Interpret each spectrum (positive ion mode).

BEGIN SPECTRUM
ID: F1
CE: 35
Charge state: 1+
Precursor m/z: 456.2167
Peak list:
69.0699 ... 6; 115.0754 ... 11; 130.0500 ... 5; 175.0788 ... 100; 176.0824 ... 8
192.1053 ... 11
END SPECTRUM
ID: Candidate ion formulas, none certain: C21H34N3O6S+ 0.81. Top candidate: [M+H]+ of C21H33N3O6S. Assuming C21H34N3O6S+: fragment formulas: 192.1053 C8H18NO2S+, 175.0788 C8H15O2S+, 130.0500 C5H8NO3+, 115.0754 C6H11O2+, 69.0699 C5H9+. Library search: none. Retention 5.2 min.

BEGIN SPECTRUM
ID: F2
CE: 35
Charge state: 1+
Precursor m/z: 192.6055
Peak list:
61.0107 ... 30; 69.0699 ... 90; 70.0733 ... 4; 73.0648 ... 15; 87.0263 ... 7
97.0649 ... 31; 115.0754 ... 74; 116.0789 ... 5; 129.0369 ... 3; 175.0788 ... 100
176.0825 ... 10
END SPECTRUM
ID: No formula scored well. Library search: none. Retention 5.2 min.

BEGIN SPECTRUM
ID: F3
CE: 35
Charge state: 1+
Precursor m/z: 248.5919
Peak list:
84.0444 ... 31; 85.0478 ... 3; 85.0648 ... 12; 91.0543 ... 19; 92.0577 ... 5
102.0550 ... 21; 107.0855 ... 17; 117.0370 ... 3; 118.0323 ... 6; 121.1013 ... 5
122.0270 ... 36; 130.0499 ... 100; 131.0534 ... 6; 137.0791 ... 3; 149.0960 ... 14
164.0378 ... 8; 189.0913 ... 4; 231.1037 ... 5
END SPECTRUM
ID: No formula scored well. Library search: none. Retention 5.4 min.

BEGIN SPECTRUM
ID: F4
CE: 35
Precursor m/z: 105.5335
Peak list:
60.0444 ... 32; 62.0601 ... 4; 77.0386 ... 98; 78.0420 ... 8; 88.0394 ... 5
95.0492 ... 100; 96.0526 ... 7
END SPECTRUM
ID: No formula scored well. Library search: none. Retention 5.3 min.

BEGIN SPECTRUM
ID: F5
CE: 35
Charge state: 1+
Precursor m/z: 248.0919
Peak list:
84.0444 ... 32 C4H6NO+; 91.0543 ... 20 C7H7+; 102.0550 ... 21 C4H8NO2+; 130.0499 ... 100 C5H8NO3+; 131.0533 ... 6
136.0760 ... 3; 137.0791 ... 5
END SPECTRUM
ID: [M+H-H2O]+ of C13H15NO5; a weak lead is N-Phenylacetylglutamic acid, O=C(O)CCC(NC(=O)Cc1ccccc1)C(=O)O or something close to it. Estimated probability 0.62. Retention 5.3 min.
Chance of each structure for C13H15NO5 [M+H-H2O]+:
N-Phenylacetylglutamic acid, O=C(O)CCC(NC(=O)Cc1ccccc1)C(=O)O: 44%
none of these: 56%

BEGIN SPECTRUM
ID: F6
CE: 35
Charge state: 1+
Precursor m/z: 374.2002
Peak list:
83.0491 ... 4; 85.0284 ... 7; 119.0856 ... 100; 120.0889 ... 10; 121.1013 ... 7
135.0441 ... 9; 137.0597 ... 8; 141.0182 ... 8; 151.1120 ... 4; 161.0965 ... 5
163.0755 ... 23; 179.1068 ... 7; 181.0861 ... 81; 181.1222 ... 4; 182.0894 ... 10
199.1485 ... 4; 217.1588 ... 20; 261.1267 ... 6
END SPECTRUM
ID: Candidate ion formulas, none certain: C18H32NO5S+ 0.52. Top candidate: [M+H]+ of C18H31NO5S. Assuming C18H32NO5S+: fragment formulas: 217.1588 C15H21O+, 199.1485 C15H19+, 181.1222 C11H17O2+, 181.0861 C10H13O3+, 179.1068 C11H15O2+, 163.0755 C10H11O2+, 161.0965 C11H13O+, 151.1120 C10H15O+, 141.0182 C6H5O4+, 137.0597 C8H9O2+, 135.0441 C8H7O2+, 121.1013 C9H13+, 119.0856 C9H11+, 85.0284 C4H5O2+, 83.0491 C5H7O+. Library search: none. Retention 5.6 min.

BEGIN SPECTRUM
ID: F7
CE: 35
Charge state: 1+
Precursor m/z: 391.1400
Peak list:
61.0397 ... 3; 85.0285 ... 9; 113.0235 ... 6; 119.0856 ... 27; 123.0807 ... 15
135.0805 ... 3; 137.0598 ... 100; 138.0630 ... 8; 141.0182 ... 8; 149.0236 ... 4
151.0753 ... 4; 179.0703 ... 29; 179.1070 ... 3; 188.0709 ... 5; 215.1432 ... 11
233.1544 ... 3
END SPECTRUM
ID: Candidate ion formulas, none certain: C21H19N4O4+ 0.70. Assuming C21H19N4O4+: main product ions: 188.0709 C11H10NO2+, 179.0703 C10H11O3+, 151.0753 C9H11O2+, 149.0236 C8H5O3+, 141.0182 C6H5O4+, 137.0598 C8H9O2+, 123.0807 C8H11O+, 119.0856 C9H11+, 113.0235 C5H5O3+, 85.0285 C4H5O2+. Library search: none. Retention 5.5 min.

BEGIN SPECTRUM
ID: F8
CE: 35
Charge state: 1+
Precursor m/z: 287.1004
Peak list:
67.0755 ... 2; 85.0285 ... 2 C4H5O2+; 87.9272 ... 2; 123.0529 ... 35 C4H8N2NaO+; 124.0757 ... 31 C7H10NO+
125.0792 ... 3; 128.1071 ... 16 C7H14NO+; 142.8217 ... 2; 151.0479 ... 14 C5H8N2NaO2+; 152.0319 ... 14 C5H7NNaO3+
159.0418 ... 4 C8H8NaO2+; 169.0584 ... 12 C5H10N2NaO3+; 199.0909 ... 3; 231.0879 ... 2; 242.0790 ... 6 C12H13NNaO3+ loss of CH3NO
270.0739 ... 32 C13H13NNaO4+ loss of NH3; 271.0771 ... 5; 287.1004 ... 100 precursor
END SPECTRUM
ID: Likely Phenylacetylglutamine, NC(=O)CCC(NC(=O)Cc1ccccc1)C(=O)O (C13H16N2O4, [M+Na]+). Class: Carboxylic acids and derivatives. Estimated probability 0.89. Retention 5.3 min.
Chance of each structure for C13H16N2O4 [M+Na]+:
Phenylacetylglutamine, NC(=O)CCC(NC(=O)Cc1ccccc1)C(=O)O: 89%
none of these: 11%

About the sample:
Acquired on: Thermo Orbitrap Exploris 480
Run type: pooled QC
Sample metadata: chromatography: Reversed phase; ACQUITY UPLC HSS C18 (100 x 2.1mm,1.8um); material: Urine
Project: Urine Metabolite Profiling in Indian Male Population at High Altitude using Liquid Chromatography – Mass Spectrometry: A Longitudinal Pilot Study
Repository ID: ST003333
